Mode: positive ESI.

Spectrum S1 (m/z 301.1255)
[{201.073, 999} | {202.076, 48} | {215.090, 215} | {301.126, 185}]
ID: Formula candidates: C12H22NaO7+ (71% of fragment height); C18H21O2S+ (71% of fragment height). Eluted at 2.9 min.

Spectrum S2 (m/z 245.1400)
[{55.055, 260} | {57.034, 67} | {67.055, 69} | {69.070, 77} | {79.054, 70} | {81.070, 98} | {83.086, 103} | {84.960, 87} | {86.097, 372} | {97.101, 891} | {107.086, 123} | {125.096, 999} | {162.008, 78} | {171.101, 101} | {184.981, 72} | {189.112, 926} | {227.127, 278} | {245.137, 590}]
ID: By mass alone: 171.101 C9H15O3+, 125.096 C8H13O+, 107.086 C8H11+, 97.101 C7H13+, 86.097 C5H12N+, 83.086 C6H11+, 81.070 C6H9+, 79.054 C6H7+, 69.070 C5H9+, 67.055 C5H7+, 57.034 C3H5O+, 55.055 C4H7+. Eluted at 3.0 min.

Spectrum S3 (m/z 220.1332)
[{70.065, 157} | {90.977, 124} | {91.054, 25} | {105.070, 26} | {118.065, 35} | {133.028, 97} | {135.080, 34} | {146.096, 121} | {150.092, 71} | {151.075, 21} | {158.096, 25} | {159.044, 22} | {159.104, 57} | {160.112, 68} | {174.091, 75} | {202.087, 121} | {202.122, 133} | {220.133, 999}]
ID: Ion C13H18NO2+, likely [M+H]+ of C13H17NO2; structure open. Estimated probability 0.72. Eluted at 3.1 min.
Peak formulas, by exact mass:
- 70.065 C4H8N+ (C9H10O2 lost)
- 91.054 C7H7+ (C6H11NO2 lost)
- 105.070 C8H9+ (C5H9NO2 lost)
- 118.065 C8H8N+ (C5H10O2 lost)
- 133.028 C8H5O2+ (C5H13N lost)
- 135.080 C9H11O+ (C4H7NO lost)
- 146.096 C10H12N+ (C3H6O2 lost)
- 150.092 C9H12NO+ (C4H6O lost)
- 151.075 C9H11O2+ (C4H7N lost)
- 158.096 C11H12N+ (C2H6O2 lost)
- 159.104 C11H13N+•
- 160.112 C11H14N+ (C2H4O2 lost)
- 174.091 C11H12NO+ (C2H6O lost)
- 202.122 C13H16NO+ (H2O lost)
- 220.133 precursor

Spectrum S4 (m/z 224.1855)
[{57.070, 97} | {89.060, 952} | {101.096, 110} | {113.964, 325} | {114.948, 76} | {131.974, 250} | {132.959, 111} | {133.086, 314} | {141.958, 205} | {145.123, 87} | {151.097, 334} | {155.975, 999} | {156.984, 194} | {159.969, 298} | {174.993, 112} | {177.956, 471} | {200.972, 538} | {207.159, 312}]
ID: Ion formula C10H26NO4+; adduct and structure open. Much of the strong signal is not assigned to this ion. Eluted at 3.2 min.

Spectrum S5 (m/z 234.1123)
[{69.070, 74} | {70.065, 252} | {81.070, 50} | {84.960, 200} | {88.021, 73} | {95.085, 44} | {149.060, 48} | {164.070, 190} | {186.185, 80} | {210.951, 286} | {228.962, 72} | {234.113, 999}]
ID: Ion formula C13H16NO3+; adduct and structure open. A better scan would help confirm this. Eluted at 3.5 min.

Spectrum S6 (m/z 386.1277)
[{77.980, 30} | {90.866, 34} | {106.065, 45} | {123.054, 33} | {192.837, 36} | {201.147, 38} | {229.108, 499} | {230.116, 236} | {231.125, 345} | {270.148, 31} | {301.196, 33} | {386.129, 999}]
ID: Ion C18H20N5O3S+, likely [M+H]+ of C18H19N5O3S; structure open. Estimated probability 0.82. Eluted at 5.1 min.
Structure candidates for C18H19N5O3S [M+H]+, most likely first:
- 30% Nc1ccc(S(=O)(=O)Nc2nc3ccccc3nc2N2CCOCC2)cc1
- 70% not listed
Peak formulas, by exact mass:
- 106.065 C7H8N+
- 229.108 C12H13N4O+ (C6H7NO2S lost)
- 230.116 C12H14N4O+•
- 231.125 C12H15N4O+ (C6H5NO2S lost)
- 386.129 precursor

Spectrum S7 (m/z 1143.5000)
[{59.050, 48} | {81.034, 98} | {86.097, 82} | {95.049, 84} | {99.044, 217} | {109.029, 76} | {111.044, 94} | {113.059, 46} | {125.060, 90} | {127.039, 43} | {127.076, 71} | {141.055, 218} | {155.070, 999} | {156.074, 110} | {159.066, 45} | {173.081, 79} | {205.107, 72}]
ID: By mass alone: 173.081 C8H13O4+, 155.070 C8H11O3+, 141.055 C7H9O3+, 127.076 C7H11O2+, 125.060 C7H9O2+, 111.044 C6H7O2+, 109.029 C6H5O2+, 99.044 C5H7O2+, 95.049 C6H7O+, 86.097 C5H12N+, 81.034 C5H5O+. Eluted at 5.3 min.

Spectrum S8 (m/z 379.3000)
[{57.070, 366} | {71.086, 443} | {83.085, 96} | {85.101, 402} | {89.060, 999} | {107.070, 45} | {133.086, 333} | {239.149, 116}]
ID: By mass alone: 133.086 C6H13O3+, 89.060 C4H9O2+, 85.101 C6H13+, 83.085 C6H11+, 71.086 C5H11+, 57.070 C4H9+. Eluted at 5.9 min.

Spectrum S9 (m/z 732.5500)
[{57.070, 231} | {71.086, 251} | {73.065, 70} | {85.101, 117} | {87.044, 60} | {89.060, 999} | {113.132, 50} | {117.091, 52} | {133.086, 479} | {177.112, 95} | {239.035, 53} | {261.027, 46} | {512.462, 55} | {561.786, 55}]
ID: [M+NH4]+ of C36H74O13; a weak lead is CCCCCCCCCCCCOCCOCCOCCOCCOCCOCCOCCOCCOCCOCCOCCOCCO or something close to it. Likely class: Organooxygen compounds. Estimated probability 0.55. Eluted at 6.9 min.
Structure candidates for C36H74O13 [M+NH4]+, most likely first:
- 55% CCCCCCCCCCCCOCCOCCOCCOCCOCCOCCOCCOCCOCCOCCOCCOCCO
- 45% not listed
Peak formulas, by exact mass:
- 57.070 C4H9+
- 71.086 C5H11+
- 73.065 C4H9O+
- 85.101 C6H13+
- 87.044 C4H7O2+
- 89.060 C4H9O2+
- 113.132 C8H17+
- 117.091 C6H13O2+
- 133.086 C6H13O3+
- 177.112 C8H17O4+

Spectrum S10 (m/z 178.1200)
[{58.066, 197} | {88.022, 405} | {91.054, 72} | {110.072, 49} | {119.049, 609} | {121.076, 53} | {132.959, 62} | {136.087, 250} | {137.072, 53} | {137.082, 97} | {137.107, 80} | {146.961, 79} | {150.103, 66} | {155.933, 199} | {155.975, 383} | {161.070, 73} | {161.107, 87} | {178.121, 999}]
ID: Ion C11H16NO+, likely [M+H]+ of C11H15NO; structure open. Eluted at 8.7 min.

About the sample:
Organism: Homo sapiens
Instrument: Q Exactive
Study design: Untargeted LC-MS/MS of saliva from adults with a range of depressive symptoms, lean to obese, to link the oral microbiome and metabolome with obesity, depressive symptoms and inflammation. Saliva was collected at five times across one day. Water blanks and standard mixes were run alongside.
This injection: material: saliva; extract: 80% methanol; time: 12:00 h
Study: SEED - Saliva Dataset
Keywords: saliva, human, SEED
